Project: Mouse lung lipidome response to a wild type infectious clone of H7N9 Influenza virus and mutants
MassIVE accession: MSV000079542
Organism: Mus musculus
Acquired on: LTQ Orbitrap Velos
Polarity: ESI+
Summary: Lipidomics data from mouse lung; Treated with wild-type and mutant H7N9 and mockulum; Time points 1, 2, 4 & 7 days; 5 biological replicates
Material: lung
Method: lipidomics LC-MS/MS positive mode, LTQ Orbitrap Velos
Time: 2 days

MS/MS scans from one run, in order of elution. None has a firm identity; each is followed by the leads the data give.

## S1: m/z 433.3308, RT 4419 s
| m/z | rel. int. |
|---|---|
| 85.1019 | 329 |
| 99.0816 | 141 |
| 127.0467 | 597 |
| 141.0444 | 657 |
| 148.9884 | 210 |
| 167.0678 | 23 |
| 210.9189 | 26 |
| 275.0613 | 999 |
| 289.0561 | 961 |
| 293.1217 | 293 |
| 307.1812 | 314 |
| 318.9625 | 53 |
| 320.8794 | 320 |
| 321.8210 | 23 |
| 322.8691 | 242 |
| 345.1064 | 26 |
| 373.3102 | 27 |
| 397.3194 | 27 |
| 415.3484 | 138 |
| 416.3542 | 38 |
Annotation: Low-mass fragments fit 141.0444 C9H5N2+, 85.1019 C6H13+.

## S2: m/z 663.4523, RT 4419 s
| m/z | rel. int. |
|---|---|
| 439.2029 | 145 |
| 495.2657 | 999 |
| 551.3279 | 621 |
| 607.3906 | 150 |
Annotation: Likely Tris(2,4-di-tert-butylphenyl)phosphate, CC(C)(C)c1ccc(OP(=O)(Oc2ccc(C(C)(C)C)cc2C(C)(C)C)Oc2ccc(C(C)(C)C)cc2C(C)(C)C)c(C(C)(C)C)c1 (C42H63O4P, [M+H]+). Likely class: Organic phosphoric acids and derivatives. (p = 0.80).
Possible structures for C42H63O4P [M+H]+ (probability): Tris(2,4-di-tert-butylphenyl)phosphate, CC(C)(C)c1ccc(OP(=O)(Oc2ccc(C(C)(C)C)cc2C(C)(C)C)Oc2ccc(C(C)(C)C)cc2C(C)(C)C)c(C(C)(C)C)c1, p=80%; tris(3,5-ditert-butylphenyl) phosphate, CC(C)(C)c1cc(OP(=O)(Oc2cc(C(C)(C)C)cc(C(C)(C)C)c2)Oc2cc(C(C)(C)C)cc(C(C)(C)C)c2)cc(C(C)(C)C)c1, p=4%; other, p=16%
Assigned peaks: 607.3906: C38H56O4P+ loss of C4H8; 551.3279: C34H48O4P+; 495.2657: C30H40O4P+; 439.2029: C26H32O4P+

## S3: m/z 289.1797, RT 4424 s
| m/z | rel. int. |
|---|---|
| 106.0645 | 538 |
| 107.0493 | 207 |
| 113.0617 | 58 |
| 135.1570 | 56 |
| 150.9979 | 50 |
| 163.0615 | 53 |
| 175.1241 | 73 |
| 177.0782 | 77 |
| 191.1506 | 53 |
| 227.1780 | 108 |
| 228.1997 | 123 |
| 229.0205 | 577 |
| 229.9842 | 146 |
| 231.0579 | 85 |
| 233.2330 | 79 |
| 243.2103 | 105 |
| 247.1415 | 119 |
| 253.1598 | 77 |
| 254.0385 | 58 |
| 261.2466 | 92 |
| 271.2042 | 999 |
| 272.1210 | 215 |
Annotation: Low-mass fragments fit 107.0493 C7H7O+.

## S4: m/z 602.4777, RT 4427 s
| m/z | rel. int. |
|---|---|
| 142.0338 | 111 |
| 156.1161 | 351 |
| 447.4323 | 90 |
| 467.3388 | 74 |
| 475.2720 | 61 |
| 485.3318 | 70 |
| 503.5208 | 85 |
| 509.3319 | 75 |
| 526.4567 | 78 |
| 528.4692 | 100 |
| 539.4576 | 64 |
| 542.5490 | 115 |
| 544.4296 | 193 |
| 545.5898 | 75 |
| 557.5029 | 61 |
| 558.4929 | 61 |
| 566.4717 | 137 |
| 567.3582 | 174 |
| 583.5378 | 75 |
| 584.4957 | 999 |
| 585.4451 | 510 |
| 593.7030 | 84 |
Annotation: Tentative composition C37H64NO5+. A better scan would help confirm this.

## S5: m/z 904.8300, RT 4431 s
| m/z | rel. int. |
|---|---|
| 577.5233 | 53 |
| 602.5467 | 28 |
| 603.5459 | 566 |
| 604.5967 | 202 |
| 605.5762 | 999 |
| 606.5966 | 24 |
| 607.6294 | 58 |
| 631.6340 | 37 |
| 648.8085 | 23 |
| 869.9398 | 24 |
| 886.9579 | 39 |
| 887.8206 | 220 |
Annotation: Tentative composition C57H110NO6+. (p = 0.79)

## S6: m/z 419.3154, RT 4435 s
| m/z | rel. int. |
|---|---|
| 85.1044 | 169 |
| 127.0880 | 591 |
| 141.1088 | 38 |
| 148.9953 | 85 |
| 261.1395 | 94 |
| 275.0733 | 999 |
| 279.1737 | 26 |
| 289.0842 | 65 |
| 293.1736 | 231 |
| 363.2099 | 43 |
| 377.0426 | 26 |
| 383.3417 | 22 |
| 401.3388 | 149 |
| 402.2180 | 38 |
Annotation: The ion is C26H43O4+. A better scan would help confirm this. Some main peaks are unassigned, so the spectrum may be mixed.

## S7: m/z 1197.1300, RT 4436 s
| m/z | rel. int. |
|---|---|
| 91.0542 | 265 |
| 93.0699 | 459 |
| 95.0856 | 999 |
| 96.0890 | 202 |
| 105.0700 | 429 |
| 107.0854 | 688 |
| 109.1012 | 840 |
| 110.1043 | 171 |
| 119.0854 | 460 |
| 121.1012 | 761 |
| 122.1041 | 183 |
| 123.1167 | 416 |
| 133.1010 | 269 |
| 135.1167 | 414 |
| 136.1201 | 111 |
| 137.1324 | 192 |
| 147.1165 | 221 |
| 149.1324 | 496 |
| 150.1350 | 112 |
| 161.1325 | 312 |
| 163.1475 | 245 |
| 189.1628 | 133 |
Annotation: Low-mass fragments fit 163.1475 C12H19+, 161.1325 C12H17+, 149.1324 C11H17+, 147.1165 C11H15+, 137.1324 C10H17+, 135.1167 C10H15+, 133.1010 C10H13+, 123.1167 C9H15+, 121.1012 C9H13+, 119.0854 C9H11+, 109.1012 C8H13+, 107.0854 C8H11+, 105.0700 C8H9+, 95.0856 C7H11+, 93.0699 C7H9+, 91.0542 C7H7+. Often a marker: 91.0542 (benzyl or tropylium); isomers are possible.

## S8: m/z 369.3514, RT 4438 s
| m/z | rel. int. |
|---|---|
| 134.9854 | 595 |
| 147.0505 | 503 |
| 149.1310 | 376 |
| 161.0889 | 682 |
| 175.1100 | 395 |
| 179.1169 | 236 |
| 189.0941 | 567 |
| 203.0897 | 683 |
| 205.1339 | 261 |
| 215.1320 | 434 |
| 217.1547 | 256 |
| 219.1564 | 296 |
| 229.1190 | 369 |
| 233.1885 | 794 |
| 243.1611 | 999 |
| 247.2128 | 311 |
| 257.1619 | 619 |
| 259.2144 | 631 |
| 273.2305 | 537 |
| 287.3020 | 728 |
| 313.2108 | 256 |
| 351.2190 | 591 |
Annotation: The ion is C27H45+. A better scan would help confirm this. Some main peaks are unassigned, so the spectrum may be mixed.

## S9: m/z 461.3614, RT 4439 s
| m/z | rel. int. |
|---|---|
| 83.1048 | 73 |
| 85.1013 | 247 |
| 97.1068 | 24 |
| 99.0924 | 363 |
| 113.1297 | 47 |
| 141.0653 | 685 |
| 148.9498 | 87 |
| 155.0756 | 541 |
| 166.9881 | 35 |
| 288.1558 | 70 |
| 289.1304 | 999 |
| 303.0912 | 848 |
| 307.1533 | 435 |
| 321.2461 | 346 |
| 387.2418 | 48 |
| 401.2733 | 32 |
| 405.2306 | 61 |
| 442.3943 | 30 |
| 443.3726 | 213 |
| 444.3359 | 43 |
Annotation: Low-mass fragments fit 141.0653 C6H9N2O2+, 85.1013 C6H13+.

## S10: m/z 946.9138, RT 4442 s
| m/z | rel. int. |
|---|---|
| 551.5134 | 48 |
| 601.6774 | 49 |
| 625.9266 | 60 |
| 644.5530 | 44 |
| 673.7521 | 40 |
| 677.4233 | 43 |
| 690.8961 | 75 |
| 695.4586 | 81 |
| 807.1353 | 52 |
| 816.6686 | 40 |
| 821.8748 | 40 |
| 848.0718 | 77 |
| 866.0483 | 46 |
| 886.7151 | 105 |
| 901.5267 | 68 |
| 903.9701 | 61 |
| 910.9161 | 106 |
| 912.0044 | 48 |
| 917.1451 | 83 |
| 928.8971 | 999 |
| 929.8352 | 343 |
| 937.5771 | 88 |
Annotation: Tentative composition C61H120NO5+.

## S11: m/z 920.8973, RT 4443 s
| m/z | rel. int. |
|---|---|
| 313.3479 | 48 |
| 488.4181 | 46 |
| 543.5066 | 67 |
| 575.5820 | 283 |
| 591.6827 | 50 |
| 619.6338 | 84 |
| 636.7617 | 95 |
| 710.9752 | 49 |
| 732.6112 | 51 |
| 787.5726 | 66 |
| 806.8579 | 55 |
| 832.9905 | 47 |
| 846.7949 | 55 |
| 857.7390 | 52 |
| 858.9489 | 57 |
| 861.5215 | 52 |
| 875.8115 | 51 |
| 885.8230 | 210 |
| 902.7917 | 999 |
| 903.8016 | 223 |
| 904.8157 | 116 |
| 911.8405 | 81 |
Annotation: Tentative composition C59H118NO5+. A better scan would help confirm this.

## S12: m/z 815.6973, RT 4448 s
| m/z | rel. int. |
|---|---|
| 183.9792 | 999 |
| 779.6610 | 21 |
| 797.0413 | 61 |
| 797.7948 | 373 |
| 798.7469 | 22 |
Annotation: The ion is C47H96N2O6P+.

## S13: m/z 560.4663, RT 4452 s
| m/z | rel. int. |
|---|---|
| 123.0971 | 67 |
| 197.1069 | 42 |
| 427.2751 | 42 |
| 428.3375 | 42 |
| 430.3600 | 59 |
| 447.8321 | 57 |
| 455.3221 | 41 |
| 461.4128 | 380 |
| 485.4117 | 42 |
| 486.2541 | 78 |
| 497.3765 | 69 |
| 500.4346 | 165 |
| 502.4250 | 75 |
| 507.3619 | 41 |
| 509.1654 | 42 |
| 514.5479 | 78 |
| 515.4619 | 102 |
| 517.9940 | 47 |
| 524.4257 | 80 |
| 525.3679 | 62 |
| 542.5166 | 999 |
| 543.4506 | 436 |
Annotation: The ion is C35H62NO4+. A better scan would help confirm this. Some main peaks are unassigned, so the spectrum may be mixed.

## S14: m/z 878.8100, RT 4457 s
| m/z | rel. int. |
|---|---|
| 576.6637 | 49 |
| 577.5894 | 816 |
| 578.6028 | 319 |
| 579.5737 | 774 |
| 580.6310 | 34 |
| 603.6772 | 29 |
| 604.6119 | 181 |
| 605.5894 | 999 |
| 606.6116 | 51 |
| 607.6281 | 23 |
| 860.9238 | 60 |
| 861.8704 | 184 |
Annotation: Tentative composition C55H106NO6+.

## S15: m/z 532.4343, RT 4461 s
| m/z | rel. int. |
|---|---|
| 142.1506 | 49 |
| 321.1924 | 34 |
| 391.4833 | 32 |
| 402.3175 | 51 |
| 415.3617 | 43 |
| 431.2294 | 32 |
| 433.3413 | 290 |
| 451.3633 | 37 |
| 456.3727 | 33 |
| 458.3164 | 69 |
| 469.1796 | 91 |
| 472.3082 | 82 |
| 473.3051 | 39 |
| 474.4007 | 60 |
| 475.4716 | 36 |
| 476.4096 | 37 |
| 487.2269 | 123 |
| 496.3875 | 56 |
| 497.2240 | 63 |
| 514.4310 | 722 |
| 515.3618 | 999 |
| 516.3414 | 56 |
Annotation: Tentative composition C33H58NO4+.

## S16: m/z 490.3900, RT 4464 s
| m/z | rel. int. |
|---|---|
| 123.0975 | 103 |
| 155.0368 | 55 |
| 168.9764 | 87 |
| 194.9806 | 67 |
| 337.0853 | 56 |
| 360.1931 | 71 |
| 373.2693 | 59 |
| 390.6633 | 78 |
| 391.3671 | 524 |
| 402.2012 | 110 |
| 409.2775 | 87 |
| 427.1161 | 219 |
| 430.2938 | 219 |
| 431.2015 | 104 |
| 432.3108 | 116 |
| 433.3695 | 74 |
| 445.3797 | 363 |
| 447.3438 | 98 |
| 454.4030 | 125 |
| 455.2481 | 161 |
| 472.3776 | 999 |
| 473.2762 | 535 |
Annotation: Tentative composition C30H52NO4+. A better scan would help confirm this.

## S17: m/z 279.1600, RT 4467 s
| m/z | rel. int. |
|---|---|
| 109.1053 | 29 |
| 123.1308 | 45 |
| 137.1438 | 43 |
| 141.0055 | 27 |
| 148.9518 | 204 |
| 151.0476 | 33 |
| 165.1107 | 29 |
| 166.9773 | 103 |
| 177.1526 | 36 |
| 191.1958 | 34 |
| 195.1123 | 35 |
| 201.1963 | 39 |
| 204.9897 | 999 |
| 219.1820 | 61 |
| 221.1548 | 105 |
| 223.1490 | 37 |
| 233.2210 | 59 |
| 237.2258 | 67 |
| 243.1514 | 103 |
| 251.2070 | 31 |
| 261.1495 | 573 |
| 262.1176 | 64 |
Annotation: Tentative composition C16H23O4+. A better scan would help confirm this. Some main peaks are unassigned, so the spectrum may be mixed.

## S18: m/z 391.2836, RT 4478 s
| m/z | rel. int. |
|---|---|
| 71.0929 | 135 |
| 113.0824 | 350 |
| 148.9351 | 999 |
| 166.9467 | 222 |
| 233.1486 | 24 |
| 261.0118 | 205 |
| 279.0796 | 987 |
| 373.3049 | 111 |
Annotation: Tentative composition C24H39O4+. A better scan would help confirm this. Some main peaks are unassigned, so the spectrum may be mixed.

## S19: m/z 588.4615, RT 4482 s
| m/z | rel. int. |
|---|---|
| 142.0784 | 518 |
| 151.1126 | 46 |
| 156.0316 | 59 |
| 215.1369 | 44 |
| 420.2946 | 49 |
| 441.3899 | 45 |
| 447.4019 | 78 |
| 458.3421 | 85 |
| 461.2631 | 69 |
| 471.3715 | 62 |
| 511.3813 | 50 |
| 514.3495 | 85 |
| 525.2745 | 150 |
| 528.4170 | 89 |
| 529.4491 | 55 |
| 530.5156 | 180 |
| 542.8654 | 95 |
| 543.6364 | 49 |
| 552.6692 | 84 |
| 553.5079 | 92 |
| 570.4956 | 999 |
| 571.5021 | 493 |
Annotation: Tentative composition C36H62NO5+. A better scan would help confirm this.

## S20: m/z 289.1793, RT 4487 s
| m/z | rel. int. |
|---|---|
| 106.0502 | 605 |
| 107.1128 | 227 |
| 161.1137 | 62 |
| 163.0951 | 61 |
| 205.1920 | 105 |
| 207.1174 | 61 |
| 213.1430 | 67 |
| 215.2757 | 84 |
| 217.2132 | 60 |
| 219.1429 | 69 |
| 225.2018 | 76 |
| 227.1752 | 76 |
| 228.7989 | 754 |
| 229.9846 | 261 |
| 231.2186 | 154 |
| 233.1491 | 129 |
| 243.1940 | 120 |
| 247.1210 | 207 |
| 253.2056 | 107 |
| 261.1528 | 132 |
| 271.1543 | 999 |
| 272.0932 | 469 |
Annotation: Not annotated.

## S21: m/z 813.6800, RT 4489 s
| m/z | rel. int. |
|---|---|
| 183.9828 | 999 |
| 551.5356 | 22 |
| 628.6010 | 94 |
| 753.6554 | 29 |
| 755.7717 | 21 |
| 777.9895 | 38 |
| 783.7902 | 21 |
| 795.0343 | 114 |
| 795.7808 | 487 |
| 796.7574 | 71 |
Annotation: Tentative composition C47H94N2O6P+. A better scan would help confirm this. Some main peaks are unassigned, so the spectrum may be mixed.

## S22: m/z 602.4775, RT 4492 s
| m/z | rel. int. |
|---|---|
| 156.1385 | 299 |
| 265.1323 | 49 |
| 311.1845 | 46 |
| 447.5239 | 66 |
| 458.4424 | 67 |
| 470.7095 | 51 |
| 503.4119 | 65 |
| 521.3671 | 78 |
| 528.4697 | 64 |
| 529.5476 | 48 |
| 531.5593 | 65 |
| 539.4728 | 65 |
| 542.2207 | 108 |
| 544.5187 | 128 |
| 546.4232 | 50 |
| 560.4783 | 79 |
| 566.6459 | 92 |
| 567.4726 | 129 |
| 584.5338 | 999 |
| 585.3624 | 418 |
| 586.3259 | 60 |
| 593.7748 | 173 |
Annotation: Tentative composition C37H64NO5+. A better scan would help confirm this.
